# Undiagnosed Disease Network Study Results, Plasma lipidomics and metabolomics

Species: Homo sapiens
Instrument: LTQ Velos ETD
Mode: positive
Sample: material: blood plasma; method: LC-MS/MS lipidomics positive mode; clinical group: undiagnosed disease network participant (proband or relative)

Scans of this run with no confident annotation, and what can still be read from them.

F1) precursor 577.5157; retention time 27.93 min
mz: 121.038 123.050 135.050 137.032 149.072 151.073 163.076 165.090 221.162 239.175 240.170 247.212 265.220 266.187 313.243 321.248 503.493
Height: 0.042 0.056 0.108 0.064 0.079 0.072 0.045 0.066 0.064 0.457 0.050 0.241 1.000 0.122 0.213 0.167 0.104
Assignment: Ion formula C37H69O4+; adduct and structure open. This scan alone may not settle the call. Some main peaks are unassigned, so the spectrum may be mixed.

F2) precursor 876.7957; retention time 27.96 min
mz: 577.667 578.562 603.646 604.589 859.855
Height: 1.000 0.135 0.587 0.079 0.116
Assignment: Ion formula C55H106NO6+; adduct and structure open. This scan alone may not settle the call.

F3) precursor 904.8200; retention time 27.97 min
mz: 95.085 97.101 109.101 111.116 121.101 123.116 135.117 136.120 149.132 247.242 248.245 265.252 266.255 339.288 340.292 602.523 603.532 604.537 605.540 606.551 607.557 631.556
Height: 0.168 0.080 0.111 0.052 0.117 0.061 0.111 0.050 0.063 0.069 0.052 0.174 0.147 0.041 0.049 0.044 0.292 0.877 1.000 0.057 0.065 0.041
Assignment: Ion formula C57H108NO6+; adduct and structure open. The selected precursor is its M+2 isotope peak.

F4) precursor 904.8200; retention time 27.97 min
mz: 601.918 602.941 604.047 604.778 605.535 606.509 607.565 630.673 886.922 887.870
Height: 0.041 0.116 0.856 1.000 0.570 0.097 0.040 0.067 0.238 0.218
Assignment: Ion formula probably C57H108NO6+. The selected precursor is its M+2 isotope peak.

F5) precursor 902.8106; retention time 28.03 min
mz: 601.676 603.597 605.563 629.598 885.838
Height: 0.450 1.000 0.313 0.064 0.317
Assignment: Ion formula probably C57H108NO6+.

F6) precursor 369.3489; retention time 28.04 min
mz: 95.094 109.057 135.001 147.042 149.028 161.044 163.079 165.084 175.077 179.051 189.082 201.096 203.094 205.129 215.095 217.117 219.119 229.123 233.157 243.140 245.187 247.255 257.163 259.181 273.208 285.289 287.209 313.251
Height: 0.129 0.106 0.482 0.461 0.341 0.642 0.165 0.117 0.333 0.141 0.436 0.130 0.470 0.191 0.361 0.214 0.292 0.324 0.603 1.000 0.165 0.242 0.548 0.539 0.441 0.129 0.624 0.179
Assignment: Ion formula C27H45+; adduct and structure open. This scan alone may not settle the call. Some main peaks are unassigned, so the spectrum may be mixed.

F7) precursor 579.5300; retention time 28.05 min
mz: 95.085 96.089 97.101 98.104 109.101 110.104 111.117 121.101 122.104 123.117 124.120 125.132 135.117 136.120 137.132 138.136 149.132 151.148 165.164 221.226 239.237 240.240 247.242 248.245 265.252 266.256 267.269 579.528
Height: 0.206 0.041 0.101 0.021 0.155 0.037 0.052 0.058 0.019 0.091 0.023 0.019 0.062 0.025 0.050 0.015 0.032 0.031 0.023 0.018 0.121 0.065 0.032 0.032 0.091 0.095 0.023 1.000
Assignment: Candidate ion formulas, none certain: C37H71O4+, score 0.41. Fragments with one fitting formula: 165.164 C12H21+, 151.148 C11H19+, 149.132 C11H17+, 137.132 C10H17+, 135.117 C10H15+, 125.132 C9H17+, 123.117 C9H15+, 121.101 C9H13+, 111.117 C8H15+, 109.101 C8H13+, 97.101 C7H13+, 95.085 C7H11+.

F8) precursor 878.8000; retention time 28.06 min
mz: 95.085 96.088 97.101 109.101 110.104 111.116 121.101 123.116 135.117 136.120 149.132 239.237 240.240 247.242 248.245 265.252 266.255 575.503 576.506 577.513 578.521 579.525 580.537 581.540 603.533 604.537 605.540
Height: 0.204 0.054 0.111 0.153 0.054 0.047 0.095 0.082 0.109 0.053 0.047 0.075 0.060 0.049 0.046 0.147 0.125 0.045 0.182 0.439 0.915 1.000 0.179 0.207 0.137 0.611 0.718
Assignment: Ion formula probably C55H106NO6+. The selected precursor is its M+2 isotope peak.

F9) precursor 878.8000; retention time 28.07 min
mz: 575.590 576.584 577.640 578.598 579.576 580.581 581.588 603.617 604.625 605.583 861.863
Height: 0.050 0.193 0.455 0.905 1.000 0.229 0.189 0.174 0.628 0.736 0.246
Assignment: Ion formula probably C55H106NO6+. The selected precursor is its M+2 isotope peak.

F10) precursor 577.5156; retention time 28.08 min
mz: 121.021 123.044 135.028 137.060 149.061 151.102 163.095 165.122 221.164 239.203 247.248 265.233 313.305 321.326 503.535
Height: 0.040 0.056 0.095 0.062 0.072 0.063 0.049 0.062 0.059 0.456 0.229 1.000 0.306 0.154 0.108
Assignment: Ion formula C37H69O4+; adduct and structure open. This scan alone may not settle the call.

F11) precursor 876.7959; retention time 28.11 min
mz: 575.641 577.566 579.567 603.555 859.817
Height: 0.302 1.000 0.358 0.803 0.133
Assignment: Ion formula C55H106NO6+; adduct and structure open. This scan alone may not settle the call.

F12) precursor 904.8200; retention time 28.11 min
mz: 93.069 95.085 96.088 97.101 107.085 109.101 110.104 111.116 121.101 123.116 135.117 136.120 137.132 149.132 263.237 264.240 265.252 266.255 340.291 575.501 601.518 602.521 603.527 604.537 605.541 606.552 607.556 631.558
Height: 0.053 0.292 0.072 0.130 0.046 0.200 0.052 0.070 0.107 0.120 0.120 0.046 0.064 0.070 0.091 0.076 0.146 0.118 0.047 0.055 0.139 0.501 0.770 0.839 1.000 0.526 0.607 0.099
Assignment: Ion formula C57H108NO6+; adduct and structure open. The selected precursor is its M+2 isotope peak.

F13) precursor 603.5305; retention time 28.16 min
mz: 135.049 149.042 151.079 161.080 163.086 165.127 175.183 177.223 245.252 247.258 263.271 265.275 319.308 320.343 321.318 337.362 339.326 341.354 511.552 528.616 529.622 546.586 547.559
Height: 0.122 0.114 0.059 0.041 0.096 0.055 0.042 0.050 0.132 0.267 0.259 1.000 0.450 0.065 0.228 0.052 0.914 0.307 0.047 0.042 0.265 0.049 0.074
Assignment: Ion formula C39H71O4+; adduct and structure open. This scan alone may not settle the call.

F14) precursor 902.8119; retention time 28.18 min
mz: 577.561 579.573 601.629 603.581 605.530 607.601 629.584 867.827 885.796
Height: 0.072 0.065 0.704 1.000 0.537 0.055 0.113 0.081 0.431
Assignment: Ion formula probably C57H108NO6+.

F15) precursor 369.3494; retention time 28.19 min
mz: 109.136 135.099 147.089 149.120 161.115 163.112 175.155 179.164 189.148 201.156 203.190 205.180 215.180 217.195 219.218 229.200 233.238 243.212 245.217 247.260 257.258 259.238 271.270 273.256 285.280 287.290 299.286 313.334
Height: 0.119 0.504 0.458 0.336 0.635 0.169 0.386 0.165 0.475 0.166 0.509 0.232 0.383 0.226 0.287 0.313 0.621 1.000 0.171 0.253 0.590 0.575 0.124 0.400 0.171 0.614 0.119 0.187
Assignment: Ion formula C27H45+; adduct and structure open. This scan alone may not settle the call. Some main peaks are unassigned, so the spectrum may be mixed.

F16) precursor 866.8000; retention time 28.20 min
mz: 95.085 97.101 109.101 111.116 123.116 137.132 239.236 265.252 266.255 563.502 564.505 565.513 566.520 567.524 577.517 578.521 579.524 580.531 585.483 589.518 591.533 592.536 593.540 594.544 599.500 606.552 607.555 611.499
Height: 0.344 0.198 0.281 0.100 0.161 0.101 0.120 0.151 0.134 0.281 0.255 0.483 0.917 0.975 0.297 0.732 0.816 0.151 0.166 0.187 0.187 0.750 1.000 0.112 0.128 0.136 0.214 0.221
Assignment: Fragments with one fitting formula: 137.132 C10H17+, 123.116 C9H15+, 111.116 C8H15+, 109.101 C8H13+, 97.101 C7H13+, 95.085 C7H11+.

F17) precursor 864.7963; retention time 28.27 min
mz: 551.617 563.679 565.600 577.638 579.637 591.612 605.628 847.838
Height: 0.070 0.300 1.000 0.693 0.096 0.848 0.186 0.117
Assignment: Ion formula C54H106NO6+; adduct and structure open. This scan alone may not settle the call.

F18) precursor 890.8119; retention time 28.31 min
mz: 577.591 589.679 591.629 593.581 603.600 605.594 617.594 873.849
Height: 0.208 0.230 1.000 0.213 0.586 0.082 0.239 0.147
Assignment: Ion formula C56H108NO6+; adduct and structure open. This scan alone may not settle the call.

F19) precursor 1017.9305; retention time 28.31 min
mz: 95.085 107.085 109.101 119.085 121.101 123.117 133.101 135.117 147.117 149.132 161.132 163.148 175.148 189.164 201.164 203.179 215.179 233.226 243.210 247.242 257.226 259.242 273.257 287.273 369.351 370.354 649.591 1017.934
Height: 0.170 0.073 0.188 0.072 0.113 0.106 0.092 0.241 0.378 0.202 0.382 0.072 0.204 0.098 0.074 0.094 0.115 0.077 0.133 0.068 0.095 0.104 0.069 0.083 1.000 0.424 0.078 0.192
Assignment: Fragments with one fitting formula: 163.148 C12H19+, 161.132 C12H17+, 149.132 C11H17+, 147.117 C11H15+, 135.117 C10H15+, 133.101 C10H13+, 123.117 C9H15+, 121.101 C9H13+, 119.085 C9H11+, 109.101 C8H13+, 107.085 C8H11+, 95.085 C7H11+.
